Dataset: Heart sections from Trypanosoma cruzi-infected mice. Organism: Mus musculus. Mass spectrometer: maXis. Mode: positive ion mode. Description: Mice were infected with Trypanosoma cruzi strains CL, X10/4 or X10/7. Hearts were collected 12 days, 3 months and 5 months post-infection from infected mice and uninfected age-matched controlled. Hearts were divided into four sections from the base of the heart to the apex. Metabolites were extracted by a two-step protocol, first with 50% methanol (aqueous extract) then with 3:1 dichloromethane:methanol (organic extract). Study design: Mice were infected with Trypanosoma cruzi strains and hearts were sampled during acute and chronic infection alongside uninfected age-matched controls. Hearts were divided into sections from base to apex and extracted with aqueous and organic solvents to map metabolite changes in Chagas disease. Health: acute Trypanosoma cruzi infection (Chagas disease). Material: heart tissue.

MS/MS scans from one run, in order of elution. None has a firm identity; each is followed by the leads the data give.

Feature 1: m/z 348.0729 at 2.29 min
peak 85.033 I=17; peak 95.088 I=12; peak 97.034 I=7; peak 98.066 I=9; peak 98.096 I=7 (C6H12N+); peak 116.032 I=7; peak 116.075 I=7; peak 119.039 I=14; peak 120.083 I=10; peak 125.005 I=9; peak 126.083 I=8; peak 131.086 I=9; peak 136.064 I=100; peak 137.063 I=11; peak 145.063 I=8; peak 160.068 I=9; peak 196.111 I=7; peak 199.111 I=8
What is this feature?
Tentatively adenosine 5'-monophosphate, Nc1ncnc2c1ncn2C1OC(COP(=O)(O)O)C(O)C1O or a related isomer (C10H14N5O7P, [M+H]+).
Candidates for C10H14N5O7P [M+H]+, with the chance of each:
  0.10 3'-AMP, Nc1ncnc2c1ncn2C1OC(CO)C(OP(=O)(O)O)C1O
  0.07 2'-Adenylic acid, Nc1ncnc2c1ncn2C1OC(CO)C(O)C1OP(=O)(O)O
  0.04 adenosine 5'-monophosphate, Nc1ncnc2c1ncn2C1OC(COP(=O)(O)O)C(O)C1O
  0.79 something else

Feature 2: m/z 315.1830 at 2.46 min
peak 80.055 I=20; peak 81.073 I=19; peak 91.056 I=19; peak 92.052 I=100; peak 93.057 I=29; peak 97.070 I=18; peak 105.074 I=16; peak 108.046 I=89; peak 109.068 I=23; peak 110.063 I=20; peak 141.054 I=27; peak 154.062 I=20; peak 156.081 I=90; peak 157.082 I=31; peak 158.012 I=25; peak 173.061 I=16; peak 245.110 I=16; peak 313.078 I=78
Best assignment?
Unknown.

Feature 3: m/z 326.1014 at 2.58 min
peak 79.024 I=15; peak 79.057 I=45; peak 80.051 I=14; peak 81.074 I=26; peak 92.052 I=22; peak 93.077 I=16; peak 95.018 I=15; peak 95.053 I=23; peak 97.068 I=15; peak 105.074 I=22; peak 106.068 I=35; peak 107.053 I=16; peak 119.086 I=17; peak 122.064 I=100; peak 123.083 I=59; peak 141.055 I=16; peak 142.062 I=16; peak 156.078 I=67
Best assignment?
Fragments with one fitting formula: 80.051 C5H6N+.

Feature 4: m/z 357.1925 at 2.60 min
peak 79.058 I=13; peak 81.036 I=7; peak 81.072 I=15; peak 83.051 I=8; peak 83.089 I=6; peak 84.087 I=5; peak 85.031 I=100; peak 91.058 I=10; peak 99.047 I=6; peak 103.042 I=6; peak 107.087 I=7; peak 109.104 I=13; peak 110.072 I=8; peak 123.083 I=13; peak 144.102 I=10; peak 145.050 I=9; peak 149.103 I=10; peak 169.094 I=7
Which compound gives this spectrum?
Fragments with one fitting formula: 107.087 C8H11+, 81.072 C6H9+.

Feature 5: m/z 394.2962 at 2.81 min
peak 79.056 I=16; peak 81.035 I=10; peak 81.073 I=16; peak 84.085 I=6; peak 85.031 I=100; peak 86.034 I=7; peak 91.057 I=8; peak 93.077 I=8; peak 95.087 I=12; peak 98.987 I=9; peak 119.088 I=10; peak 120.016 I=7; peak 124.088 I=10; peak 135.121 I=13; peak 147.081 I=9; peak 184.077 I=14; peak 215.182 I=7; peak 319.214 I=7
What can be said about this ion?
Composition C23H40NO4+; not identified further. Much of the strong signal is not assigned to this ion.

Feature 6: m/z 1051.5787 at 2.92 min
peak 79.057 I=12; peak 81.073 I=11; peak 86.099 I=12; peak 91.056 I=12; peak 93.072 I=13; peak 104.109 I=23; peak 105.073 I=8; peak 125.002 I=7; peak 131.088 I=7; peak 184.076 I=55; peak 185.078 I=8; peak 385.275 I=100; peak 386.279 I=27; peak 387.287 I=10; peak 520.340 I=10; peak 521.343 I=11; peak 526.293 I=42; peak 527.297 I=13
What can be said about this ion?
Ion formula probably C54H89N2O14P2+.

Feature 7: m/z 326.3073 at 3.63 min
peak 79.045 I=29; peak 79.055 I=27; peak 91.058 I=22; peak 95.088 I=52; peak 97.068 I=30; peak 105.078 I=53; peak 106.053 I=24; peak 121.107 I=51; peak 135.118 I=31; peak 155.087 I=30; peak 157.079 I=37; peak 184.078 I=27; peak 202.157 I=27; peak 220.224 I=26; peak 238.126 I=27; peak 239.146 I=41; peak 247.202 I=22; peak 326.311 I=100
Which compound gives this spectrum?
Ion formula probably C20H40NO2+.

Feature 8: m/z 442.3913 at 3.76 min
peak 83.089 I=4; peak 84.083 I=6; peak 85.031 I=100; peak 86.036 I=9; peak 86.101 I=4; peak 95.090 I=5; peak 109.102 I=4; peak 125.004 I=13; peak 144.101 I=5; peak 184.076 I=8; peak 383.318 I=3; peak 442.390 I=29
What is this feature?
Ion formula probably C26H52NO4+. This scan alone may not settle the call. Much of the strong signal is not assigned to this ion.

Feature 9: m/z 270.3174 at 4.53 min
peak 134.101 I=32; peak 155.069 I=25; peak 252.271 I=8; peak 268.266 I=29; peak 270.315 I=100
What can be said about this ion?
Ion formula probably C18H40N+. This scan alone may not settle the call.

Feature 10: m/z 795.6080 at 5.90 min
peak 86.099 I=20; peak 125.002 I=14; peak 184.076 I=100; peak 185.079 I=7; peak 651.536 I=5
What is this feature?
Tentatively the lipid SM 40:5;O3 (C45H83N2O7P, [M+H]+). This scan alone may not settle the call.

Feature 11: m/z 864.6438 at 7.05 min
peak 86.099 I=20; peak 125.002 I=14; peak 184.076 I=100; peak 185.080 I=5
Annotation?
Tentatively the lipid PC 42:6 (C50H88NO8P, [M+H]+). The selected precursor is its M+2 isotope peak.

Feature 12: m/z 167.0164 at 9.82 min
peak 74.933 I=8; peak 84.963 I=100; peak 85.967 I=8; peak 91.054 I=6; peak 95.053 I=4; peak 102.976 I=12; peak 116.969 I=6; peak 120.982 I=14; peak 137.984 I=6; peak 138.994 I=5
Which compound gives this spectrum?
Likely inorganic or metal-containing ion.
